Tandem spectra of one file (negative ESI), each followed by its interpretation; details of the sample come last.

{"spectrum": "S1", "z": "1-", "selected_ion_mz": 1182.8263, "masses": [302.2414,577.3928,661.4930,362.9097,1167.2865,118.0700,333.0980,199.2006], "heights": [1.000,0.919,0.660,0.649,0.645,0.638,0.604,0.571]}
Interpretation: Best ion formula, uncertain: C62H108N11O11-. This ion alone may not settle the call. Some main peaks are unassigned, so the spectrum may be mixed. Elutes at 1 s.

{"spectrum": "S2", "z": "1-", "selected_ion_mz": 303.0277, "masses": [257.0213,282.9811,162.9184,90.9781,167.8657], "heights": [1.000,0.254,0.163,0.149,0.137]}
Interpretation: Reads as inorganic or metal-containing ion. Estimated probability 0.65. Elutes at 2 s.

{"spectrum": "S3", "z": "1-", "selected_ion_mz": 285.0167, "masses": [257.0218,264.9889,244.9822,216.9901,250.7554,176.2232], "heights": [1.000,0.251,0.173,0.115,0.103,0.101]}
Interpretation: Candidate ion formulas, none certain: C14H9N2OS2- (score 0.14, explains 46%). Mass differences fit CO to 257.0218. Elutes at 10 s.

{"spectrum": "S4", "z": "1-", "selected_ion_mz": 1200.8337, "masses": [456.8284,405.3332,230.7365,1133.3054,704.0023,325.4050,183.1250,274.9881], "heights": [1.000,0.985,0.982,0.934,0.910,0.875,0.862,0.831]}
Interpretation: C62H110N11O12-; most likely C62H111N11O12 as [M-H]-. No structure assigned. Some main peaks are unassigned, so the spectrum may be mixed. Elutes at 18 s.

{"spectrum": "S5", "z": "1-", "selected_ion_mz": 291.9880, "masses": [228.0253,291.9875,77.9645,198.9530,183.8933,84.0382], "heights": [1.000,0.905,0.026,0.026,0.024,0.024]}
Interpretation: Best ion formula, uncertain: C8H4F6NO2S-. Estimated probability 0.64. Elutes at 26 s.
Assigned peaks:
  228.0253: C8H4F6N-
  291.9875: C8H4F6NO2S- (precursor)
Structure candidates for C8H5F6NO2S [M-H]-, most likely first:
  0.11 3,5-bis(trifluoromethyl)benzenesulfonamide, NS(=O)(=O)c1cc(C(F)(F)F)cc(C(F)(F)F)c1
  0.03 1-(sulfinoamino)-3,5-bis(trifluoromethyl)benzene, O=S(O)Nc1cc(C(F)(F)F)cc(C(F)(F)F)c1
  0.86 other

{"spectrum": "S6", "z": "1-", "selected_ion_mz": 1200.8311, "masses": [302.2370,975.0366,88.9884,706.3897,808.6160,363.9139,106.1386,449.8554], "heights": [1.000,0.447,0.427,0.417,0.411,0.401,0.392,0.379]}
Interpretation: Best ion formula, uncertain: C62H110N11O12-. Estimated probability 0.66. Elutes at 41 s.
Assigned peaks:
  88.9884: C2HO4-
  302.2370: C17H28N5-

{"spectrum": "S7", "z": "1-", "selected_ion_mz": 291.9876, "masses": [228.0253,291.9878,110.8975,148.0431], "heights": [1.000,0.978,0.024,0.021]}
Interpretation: Best ion formula, uncertain: C8H4F6NO2S-. Estimated probability 0.64. Elutes at 47 s.
Assigned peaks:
  228.0253: C8H4F6N-
  291.9878: C8H4F6NO2S- (precursor)
Structure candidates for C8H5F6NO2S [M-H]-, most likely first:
  0.33 3,5-bis(trifluoromethyl)benzenesulfonamide, NS(=O)(=O)c1cc(C(F)(F)F)cc(C(F)(F)F)c1
  0.67 other

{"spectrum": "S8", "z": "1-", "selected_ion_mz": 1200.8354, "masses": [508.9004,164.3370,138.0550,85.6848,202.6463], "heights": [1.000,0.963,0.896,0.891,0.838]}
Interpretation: Best ion formula, uncertain: C62H110N11O12-. This scan alone may not settle the call. Some main peaks are unassigned, so the spectrum may be mixed. Elutes at 51 s.

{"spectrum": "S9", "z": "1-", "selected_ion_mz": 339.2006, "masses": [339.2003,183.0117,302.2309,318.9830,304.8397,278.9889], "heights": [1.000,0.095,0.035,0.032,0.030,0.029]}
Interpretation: Best ion formula, uncertain: C19H31O3S-. The call may need more than this one scan. Elutes at 59 s.

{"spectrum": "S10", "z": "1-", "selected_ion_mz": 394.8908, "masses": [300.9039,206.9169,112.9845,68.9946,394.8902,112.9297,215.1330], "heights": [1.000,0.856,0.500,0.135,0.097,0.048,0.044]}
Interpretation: Reads as inorganic or metal-containing ion. Estimated probability 0.80. Elutes at 67 s.

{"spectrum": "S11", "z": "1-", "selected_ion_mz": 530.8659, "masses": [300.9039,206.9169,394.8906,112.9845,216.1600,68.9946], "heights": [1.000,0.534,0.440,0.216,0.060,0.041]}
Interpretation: Reads as inorganic or metal-containing ion. Estimated probability 0.80. Elutes at 67 s.

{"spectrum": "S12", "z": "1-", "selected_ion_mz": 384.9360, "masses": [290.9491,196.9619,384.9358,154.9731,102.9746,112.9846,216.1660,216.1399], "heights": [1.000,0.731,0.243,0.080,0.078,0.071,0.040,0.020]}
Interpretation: Reads as inorganic or metal-containing ion. Estimated probability 0.80. Elutes at 67 s.

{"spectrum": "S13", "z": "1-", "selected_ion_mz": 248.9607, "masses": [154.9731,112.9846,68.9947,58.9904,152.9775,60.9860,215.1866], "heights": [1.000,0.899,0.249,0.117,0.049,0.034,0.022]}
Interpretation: Reads as inorganic or metal-containing ion. Estimated probability 0.80. Elutes at 68 s.

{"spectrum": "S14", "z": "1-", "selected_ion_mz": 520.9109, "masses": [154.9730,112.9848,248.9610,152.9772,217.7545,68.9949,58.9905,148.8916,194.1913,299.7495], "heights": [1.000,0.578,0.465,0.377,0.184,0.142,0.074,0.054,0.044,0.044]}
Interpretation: Reads as inorganic or metal-containing ion. Estimated probability 0.80. Elutes at 68 s.

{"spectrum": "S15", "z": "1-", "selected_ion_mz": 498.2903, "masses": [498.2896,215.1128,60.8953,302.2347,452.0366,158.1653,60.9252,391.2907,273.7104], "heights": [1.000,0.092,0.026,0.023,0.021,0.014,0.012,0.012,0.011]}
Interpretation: Best ion formula, uncertain: C26H44NO6S-. Estimated probability 0.62. Elutes at 70 s.
Assigned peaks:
  215.1128: C11H19O2S-
  302.2347: C16H32NO4-
  498.2896: C26H44NO6S- (precursor)
Structure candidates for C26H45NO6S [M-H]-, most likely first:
  0.30 Taurodeoxycholic acid, CC(CCC(=O)NCCS(=O)(=O)O)C1CCC2C3CCC4CC(O)CCC4(C)C3CC(O)C12C
  0.03 CC(CCC(=O)NCCS(=O)(=O)O)C1CCC2C1C(C)CC1C2C(O)CC2CC(O)CCC21C
  0.67 other

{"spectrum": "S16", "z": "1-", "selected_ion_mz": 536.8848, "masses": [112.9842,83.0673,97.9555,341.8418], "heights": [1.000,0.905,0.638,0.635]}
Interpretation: Reads as inorganic or metal-containing ion. Estimated probability 0.65. Elutes at 70 s.

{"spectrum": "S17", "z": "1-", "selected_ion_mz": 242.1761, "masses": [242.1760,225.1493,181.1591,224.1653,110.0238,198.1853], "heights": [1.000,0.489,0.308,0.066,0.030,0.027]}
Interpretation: Best ion formula, uncertain: C13H24NO3-. The call may need more than this one scan. Elutes at 75 s.

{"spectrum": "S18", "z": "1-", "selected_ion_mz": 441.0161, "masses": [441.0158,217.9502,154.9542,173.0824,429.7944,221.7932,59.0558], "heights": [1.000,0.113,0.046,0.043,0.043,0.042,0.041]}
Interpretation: Reads as inorganic or metal-containing ion. Estimated probability 0.65. Elutes at 79 s.

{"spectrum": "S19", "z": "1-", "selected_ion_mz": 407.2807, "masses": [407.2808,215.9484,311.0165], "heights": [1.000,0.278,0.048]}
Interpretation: Composition C24H39O5-; not identified further. This scan alone may not settle the call. Elutes at 91 s.

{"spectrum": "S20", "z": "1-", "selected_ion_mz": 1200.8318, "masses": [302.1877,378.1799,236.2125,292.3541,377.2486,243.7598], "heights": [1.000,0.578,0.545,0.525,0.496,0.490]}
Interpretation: Best ion formula, uncertain: C62H110N11O12-. Estimated probability 0.66. Elutes at 102 s.
Assigned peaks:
  302.1877: C17H24N3O2-

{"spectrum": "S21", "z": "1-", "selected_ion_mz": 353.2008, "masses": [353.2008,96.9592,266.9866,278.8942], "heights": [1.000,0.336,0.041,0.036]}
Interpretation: Composition C16H33O6S-; not identified further. This ion alone may not settle the call. Elutes at 103 s.

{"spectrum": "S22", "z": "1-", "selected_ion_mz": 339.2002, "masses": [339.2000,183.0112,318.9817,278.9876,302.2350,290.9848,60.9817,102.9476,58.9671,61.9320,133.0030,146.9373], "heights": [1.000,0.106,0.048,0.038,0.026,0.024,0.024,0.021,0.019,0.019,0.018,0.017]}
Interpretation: Best ion formula, uncertain: C19H31O3S-. This scan alone may not settle the call. Elutes at 120 s.

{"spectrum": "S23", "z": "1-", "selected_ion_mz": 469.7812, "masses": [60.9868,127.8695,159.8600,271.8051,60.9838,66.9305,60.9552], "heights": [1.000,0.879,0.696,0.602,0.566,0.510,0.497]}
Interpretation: Reads as inorganic or metal-containing ion. Estimated probability 0.65. Elutes at 124 s.

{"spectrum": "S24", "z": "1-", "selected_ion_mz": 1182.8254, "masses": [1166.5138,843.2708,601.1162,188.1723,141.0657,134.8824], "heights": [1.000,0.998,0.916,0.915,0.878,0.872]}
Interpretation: Best ion formula, uncertain: C62H108N11O11-. This ion alone may not settle the call. Some main peaks are unassigned, so the spectrum may be mixed. Elutes at 124 s.

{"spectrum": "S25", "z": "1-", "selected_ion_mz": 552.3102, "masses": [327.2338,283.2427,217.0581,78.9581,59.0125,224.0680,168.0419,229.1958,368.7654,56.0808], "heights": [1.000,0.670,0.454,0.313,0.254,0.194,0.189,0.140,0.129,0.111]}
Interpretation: Best ion formula, uncertain: C29H47NO7P-. This ion alone may not settle the call. Elutes at 138 s.

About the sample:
Organism or sample type: Mus musculus
MS platform: Thermo Q Exactive HF-X Orbitrap
This injection: method: reversed phase C18 lipidomics, positive/negative switching; genotype: p53 K316P mutant; extract: water/methanol/MTBE liquid-liquid partition; material: liver; strain: C57BL/6J; experimental factor(s): p53 K316P m/m
Study: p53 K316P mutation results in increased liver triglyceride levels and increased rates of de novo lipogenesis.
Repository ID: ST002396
